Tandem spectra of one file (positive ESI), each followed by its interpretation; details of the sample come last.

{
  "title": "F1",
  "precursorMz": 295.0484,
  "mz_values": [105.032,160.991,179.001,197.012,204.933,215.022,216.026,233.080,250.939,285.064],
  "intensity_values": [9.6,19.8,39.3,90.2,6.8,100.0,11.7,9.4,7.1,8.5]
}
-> Reads as metal adduct ion. Confidence 0.59. RT = 0.2 min

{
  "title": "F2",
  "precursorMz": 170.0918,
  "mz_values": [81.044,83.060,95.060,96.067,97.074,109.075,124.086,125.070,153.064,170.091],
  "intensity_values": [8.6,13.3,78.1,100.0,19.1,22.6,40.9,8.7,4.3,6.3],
  "ann": ["C4H5N2+","C4H7N2+","C5H7N2+","","C5H9N2+","C6H9N2+","C6H10N3+","C6H9N2O+","C7H9N2O2+","C7H12N3O2+ precursor"]
}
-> Likely 3-methylhistidine, Cn1cncc1CC(N)C(=O)O (C7H11N3O2, [M+H]+). Likely class: Carboxylic acids and derivatives. Confidence 0.75. RT = 0.2 min.
Structure candidates for C7H11N3O2 [M+H]+, most likely first: 3-methylhistidine, Cn1cncc1CC(N)C(=O)O: 0.75; 1-Methyl-L-histidine, Cn1cnc(CC(N)C(=O)O)c1: 0.05; something else: 0.20

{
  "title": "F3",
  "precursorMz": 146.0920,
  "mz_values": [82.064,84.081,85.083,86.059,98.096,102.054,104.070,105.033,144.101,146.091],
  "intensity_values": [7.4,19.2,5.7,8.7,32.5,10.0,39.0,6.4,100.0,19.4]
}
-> Composition C5H12N3O2+; not identified further. This scan alone may not settle the call. Much of the strong signal is not assigned to this ion. RT = 0.3 min

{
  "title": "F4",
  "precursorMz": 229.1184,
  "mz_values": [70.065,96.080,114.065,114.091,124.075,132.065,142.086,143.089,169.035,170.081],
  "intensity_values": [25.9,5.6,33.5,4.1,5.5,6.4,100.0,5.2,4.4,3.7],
  "ann": ["C4H8N+","C6H10N+","","C6H12NO+","C7H10NO+","C5H10NO3+","C7H12NO2+","","",""]
}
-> C10H17N2O4+; most likely C10H16N2O4 as [M+H]+. No structure assigned. Likely class: Carboxylic acids and derivatives. Confidence 0.80. RT = 0.3 min

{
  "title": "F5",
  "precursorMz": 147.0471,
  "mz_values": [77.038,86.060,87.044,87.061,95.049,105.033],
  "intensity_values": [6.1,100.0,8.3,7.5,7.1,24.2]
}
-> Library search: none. No formula scored well. Fragments with one fitting formula: 87.044 C4H7O2+, 86.060 C4H8NO+. RT = 0.4 min

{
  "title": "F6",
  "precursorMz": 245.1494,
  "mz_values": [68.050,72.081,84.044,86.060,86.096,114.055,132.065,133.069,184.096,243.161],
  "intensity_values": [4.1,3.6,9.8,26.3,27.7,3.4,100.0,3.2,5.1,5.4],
  "ann": ["C4H6N+","","C4H6NO+","C4H8NO+","C5H12N+","","C5H10NO3+","","C9H14NO3+",""]
}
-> [M+H]+ of C11H20N2O4; a weak lead is CC(C)CC(N)C(=O)N1CC(O)CC1C(=O)O or something close to it. Likely class: Carboxylic acids and derivatives. Confidence 0.68. RT = 0.4 min.
Structure candidates for C11H20N2O4 [M+H]+, most likely first: CC(C)CC(N)C(=O)N1CC(O)CC1C(=O)O: 0.68; isoleucyl-hydroxyproline, CCC(C)C(N)C(=O)N1CC(O)CC1C(=O)O: 0.13; something else: 0.19

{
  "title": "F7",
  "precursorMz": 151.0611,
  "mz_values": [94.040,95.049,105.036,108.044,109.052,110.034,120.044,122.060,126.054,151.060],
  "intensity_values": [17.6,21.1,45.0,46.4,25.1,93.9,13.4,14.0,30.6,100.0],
  "ann": ["C4H4N3+","","","","","C4H4N3O+","","","","C6H7N4O+ precursor"]
}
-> Tentative composition C6H7N4O+. This scan alone may not settle the call. Confidence 0.80. RT = 0.5 min

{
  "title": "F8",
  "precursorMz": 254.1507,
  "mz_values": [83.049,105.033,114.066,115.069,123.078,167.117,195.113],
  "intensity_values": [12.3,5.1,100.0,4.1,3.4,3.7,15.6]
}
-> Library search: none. Candidate ion formulas, none certain: C12H20N3O3+ (90% of fragment height). The first would be C12H19N3O3 as [M+H]+. If C12H20N3O3+: fragment formulas: 195.113 C10H15N2O2+, 114.066 C4H8N3O+, 105.033 C7H5O+, 83.049 C5H7O+. RT = 0.5 min

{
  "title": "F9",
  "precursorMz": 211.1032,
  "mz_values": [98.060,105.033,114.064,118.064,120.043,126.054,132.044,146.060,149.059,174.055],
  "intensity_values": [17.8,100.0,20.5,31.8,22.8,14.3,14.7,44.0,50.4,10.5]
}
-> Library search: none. No formula scored well. RT = 0.5 min

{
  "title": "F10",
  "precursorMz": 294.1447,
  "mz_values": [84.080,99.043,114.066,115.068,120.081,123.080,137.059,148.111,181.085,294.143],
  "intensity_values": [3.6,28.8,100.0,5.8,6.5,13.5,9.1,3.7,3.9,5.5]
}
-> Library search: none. Candidate ion formulas, none certain: C14H20N3O4+ (89% of fragment height). RT = 0.6 min

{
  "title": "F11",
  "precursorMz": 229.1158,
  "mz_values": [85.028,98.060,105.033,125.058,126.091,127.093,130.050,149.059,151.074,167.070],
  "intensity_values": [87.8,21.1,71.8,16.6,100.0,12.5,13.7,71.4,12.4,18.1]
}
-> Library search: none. Candidate ion formulas, none certain: C10H17N2O4+ (93% of fragment height). RT = 0.9 min

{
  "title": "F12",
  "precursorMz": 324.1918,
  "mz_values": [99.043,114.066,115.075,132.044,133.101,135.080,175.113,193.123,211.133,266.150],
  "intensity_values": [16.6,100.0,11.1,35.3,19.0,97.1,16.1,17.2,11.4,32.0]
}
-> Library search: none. Candidate ion formulas, none certain: C16H26N3O4+ (97% of fragment height). RT = 0.9 min

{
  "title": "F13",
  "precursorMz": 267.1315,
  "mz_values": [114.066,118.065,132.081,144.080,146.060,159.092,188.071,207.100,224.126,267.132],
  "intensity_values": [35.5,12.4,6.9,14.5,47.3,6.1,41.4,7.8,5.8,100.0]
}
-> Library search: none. Candidate ion formulas, none certain: C13H19N2O4+ (85% of fragment height). Losses from the precursor: HNCO to 224.126. Fragments with one fitting formula: 132.081 C9H10N+. RT = 0.9 min

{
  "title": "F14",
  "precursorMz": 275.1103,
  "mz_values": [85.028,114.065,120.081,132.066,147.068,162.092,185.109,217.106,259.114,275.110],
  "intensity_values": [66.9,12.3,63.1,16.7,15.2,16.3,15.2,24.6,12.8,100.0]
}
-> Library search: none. No formula scored well. Fragments with one fitting formula: 120.081 C8H10N+. Often a marker: 120.081 (phenylalanine immonium); isomers are possible. RT = 1.0 min

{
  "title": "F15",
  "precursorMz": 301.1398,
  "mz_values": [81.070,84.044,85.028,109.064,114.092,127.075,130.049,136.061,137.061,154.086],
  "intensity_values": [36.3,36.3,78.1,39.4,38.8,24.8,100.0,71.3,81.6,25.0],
  "ann": ["C6H9+","C4H6NO+","C4H5O2+","C7H9O+","C6H12NO+","C7H11O2+","C5H8NO3+","C4H10NO4+","C8H9O2+","C8H12NO2+"]
}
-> C13H21N2O6+; most likely C13H20N2O6 as [M+H]+. No structure assigned. Likely class: Carboxylic acids and derivatives. Confidence 0.88. RT = 1.1 min

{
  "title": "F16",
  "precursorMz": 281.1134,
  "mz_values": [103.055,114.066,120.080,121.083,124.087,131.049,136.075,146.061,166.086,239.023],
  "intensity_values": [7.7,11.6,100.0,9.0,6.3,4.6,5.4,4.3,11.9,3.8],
  "ann": ["C8H7+","","C8H10N+","","","C9H7O+","C8H10NO+","C9H8NO+","C9H12NO2+",""]
}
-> [M+H]+ of C13H16N2O5; best candidate, uncertain: beta-aspartyl-phenylalanine, NC(CC(=O)NC(Cc1ccccc1)C(=O)O)C(=O)O. Confidence 0.50. RT = 1.1 min.
Structure candidates for C13H16N2O5 [M+H]+, most likely first: beta-aspartyl-phenylalanine, NC(CC(=O)NC(Cc1ccccc1)C(=O)O)C(=O)O: 0.50; Asp-Phe, NC(CC(=O)O)C(=O)NC(Cc1ccccc1)C(=O)O: 0.06; something else: 0.44

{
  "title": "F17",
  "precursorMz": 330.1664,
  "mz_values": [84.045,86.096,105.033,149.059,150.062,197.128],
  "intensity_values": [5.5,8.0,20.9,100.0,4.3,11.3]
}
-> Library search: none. Candidate ion formulas, none certain: C14H24N3O6+ (93% of fragment height). Fragments with one fitting formula: 86.096 C5H12N+, 84.045 C4H6NO+. RT = 1.3 min

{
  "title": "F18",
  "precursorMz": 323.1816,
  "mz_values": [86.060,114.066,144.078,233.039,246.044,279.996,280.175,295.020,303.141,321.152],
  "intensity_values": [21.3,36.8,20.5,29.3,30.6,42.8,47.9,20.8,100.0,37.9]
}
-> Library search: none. No formula scored well. Losses from the precursor: HNCO to 280.175. Fragments with one fitting formula: 86.060 C4H8NO+. RT = 1.4 min

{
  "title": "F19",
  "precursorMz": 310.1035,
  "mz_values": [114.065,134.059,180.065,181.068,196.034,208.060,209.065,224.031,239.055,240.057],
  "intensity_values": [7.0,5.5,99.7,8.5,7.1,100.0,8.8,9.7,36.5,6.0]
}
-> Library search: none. Candidate ion formulas, none certain: C13H16N3O6+ (88% of fragment height). The first would be C13H15N3O6 as [M+H]+. If C13H16N3O6+: assigned ions: 239.055 C11H11O6+, 224.031 C8H6N3O5+, 208.060 C10H10NO4+, 196.034 C7H6N3O4+, 180.065 C9H10NO3+, 134.059 C8H8NO+, 114.065 C4H8N3O+. RT = 1.4 min

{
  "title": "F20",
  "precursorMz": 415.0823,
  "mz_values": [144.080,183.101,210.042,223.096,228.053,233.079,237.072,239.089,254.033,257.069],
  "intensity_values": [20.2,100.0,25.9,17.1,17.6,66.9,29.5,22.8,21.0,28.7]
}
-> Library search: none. Candidate ion formulas, none certain: C16H19N2O9S+ (97% of fragment height). RT = 1.6 min

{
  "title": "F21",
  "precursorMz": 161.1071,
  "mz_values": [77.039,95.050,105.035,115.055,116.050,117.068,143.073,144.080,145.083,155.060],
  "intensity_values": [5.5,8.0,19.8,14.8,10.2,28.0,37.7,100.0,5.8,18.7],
  "ann": ["C6H5+ phenyl","","","C9H7+","C8H6N+","C9H9+","","C10H10N+","",""]
}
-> Likely Tryptamine, NCCc1c[nH]c2ccccc12 (C10H12N2, [M+H]+). Likely class: Indoles and derivatives. Confidence 0.81. RT = 1.6 min.
Structure candidates for C10H12N2 [M+H]+, most likely first: Tryptamine, NCCc1c[nH]c2ccccc12: 0.81; something else: 0.19

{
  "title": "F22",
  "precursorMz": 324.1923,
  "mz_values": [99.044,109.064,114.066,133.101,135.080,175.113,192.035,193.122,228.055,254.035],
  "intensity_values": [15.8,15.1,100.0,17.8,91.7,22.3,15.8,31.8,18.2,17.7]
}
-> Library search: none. Candidate ion formulas, none certain: C21H26NO2+ (60% of fragment height); C16H26N3O4+ (67% of fragment height). RT = 1.7 min

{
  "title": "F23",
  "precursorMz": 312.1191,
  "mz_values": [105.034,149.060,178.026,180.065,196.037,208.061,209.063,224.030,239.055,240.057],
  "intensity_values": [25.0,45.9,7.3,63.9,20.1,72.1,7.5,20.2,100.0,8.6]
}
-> Likely calcium adduct ion: CaC12H25O5Na+. Confidence 0.53. RT = 1.7 min

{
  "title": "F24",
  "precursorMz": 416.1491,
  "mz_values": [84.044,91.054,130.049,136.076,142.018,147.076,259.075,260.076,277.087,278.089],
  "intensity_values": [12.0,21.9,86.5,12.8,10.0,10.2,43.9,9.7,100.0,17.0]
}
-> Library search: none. Candidate ion formulas, none certain: C17H26N3O7S+ (100% of fragment height). RT = 1.8 min

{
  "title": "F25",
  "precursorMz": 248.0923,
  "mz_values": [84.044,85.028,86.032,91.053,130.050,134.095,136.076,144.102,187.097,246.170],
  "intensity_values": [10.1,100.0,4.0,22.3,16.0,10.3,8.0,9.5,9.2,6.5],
  "ann": ["C4H6NO+","C4H5O2+","","C7H7+","C5H8NO3+","C9H12N+","C8H10NO+","","",""]
}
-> C13H14NO4+; most likely C13H13NO4 as [M+H]+. No structure assigned. Confidence 0.73. RT = 1.9 min

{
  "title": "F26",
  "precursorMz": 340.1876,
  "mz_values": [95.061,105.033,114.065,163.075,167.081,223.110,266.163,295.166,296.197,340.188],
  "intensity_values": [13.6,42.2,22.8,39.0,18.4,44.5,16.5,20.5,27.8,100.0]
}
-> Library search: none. No formula scored well. Losses from the precursor: CO2 to 296.197, CH3NO to 295.166. Fragments with one fitting formula: 95.061 C5H7N2+. RT = 2.0 min

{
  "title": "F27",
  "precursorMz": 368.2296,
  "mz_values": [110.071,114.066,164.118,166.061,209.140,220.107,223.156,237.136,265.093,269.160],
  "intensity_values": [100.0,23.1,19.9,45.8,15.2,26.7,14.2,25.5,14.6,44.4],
  "ann": ["C5H8N3+","C4H8N3O+","C9H14N3+","C7H8N3O2+","C10H17N4O+","C11H14N3O2+","","","","C12H21N4O3+"]
}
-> [M+H]+ of C17H29N5O4; a weak lead is CC(C)CC(NC(=O)C(Cc1cnc[nH]1)NC(=O)C(N)C(C)C)C(=O)O or something close to it. Likely class: Polypeptides. Confidence 0.51. RT = 2.0 min

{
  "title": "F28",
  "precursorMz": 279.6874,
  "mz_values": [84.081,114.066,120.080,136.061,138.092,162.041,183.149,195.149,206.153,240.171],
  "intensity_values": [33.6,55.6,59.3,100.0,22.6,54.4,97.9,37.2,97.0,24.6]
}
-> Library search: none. No formula scored well. RT = 2.2 min

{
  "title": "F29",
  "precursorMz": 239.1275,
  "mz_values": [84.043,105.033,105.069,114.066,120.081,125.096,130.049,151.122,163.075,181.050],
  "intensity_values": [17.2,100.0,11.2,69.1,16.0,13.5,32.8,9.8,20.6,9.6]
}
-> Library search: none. No formula scored well. Fragments with one fitting formula: 120.081 C8H10N+. Often a marker: 120.081 (phenylalanine immonium); isomers are possible. RT = 2.2 min

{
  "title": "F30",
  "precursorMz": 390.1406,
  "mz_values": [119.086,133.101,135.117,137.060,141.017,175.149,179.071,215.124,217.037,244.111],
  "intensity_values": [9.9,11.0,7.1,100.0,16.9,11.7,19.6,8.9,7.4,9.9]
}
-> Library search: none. No formula scored well. Fragments with one fitting formula: 135.117 C10H15+. RT = 2.3 min

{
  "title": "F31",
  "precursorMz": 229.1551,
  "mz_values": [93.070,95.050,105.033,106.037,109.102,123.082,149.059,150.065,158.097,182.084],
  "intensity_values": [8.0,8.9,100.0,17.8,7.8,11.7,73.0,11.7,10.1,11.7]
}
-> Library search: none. No formula scored well. Fragments with one fitting formula: 123.082 C8H11O+, 109.102 C8H13+, 95.050 C6H7O+. RT = 2.4 min

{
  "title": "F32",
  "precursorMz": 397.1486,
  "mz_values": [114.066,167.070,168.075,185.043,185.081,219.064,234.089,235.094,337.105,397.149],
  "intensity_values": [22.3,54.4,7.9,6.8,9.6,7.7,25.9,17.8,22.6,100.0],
  "ann": ["","C9H11O3+","","","C9H13O4+","C10H12NaO4+","","C11H16NaO4+","",""]
}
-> C17H26NaO9+; most likely C17H26O9 as [M+Na]+. No structure assigned. This scan alone may not settle the call. Confidence 0.71. RT = 2.5 min

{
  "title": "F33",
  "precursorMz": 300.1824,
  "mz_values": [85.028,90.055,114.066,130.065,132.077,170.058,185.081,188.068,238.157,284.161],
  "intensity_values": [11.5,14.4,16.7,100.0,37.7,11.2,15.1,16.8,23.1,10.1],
  "ann": ["C4H5O2+","C3H8NO2+","","C9H8N+","","","C9H13O4+","","",""]
}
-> Tentative composition C15H26NO5+. This ion alone may not settle the call. Confidence 0.67. RT = 2.5 min

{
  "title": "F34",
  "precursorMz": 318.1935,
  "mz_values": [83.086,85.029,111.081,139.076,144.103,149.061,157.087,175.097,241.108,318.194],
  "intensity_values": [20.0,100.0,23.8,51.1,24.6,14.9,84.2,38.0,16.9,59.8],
  "ann": ["C6H11+","C4H5O2+","C7H11O+","C8H11O2+","C7H14NO2+","","C8H13O3+","C8H15O4+","C12H17O5+","C15H28NO6+ precursor"]
}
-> Tentatively the lipid CAR 8:1;O2 (C15H27NO6, [M+H]+). Confidence 0.53. RT = 2.5 min

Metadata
Source: Homo sapiens
Acquired on: impact
Extract: methanol-water (1:1)
Material: feces
Clinical group: type 1 diabetes
Method: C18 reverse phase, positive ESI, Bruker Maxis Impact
Title: SEED Grants - - Fecal
